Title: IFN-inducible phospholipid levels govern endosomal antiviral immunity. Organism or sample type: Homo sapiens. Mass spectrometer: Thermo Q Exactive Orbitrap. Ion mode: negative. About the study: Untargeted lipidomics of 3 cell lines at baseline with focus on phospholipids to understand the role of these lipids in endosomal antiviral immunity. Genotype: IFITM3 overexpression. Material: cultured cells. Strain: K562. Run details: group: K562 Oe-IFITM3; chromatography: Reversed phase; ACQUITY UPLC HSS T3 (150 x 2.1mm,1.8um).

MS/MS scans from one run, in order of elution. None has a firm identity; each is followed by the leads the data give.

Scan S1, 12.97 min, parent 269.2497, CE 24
59.0125 / 65 <C2H3O2-> | 77.1018 / 6 | 92.0769 / 16 | 237.8721 / 12 | 267.2353 / 11 | 269.2495 / 100 <C17H33O2- (precursor)>
Assignment: Ion C17H33O2-, likely [M-H]- of C17H34O2; structure open. Estimated probability 0.85. The spectrum may be mixed.
Possible structures for C17H34O2 [M-H]- (probability): 17-hydroxyheptadecanal, O=CCCCCCCCCCCCCCCCCO: 10% | 2-hydroxyheptadecanal, CCCCCCCCCCCCCCCC(O)C=O: 5% | none of these: 85%

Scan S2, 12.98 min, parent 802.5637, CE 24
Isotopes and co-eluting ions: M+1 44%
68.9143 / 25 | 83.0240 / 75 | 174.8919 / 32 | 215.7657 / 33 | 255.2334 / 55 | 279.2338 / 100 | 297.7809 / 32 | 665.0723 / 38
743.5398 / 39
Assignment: A weak lead: PC 34:2, C42H80NO8P, [M+HCOO]-. Some main peaks are unassigned, so the spectrum may be mixed.

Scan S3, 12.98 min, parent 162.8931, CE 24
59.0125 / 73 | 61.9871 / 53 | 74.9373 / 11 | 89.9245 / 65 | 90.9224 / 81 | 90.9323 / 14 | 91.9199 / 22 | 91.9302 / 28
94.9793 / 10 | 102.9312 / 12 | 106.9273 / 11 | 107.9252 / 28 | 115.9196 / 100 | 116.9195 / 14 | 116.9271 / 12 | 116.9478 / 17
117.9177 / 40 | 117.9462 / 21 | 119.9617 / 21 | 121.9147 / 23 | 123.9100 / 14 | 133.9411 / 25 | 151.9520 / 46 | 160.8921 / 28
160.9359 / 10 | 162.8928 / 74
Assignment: Likely inorganic or metal-containing ion. Estimated probability 0.80.
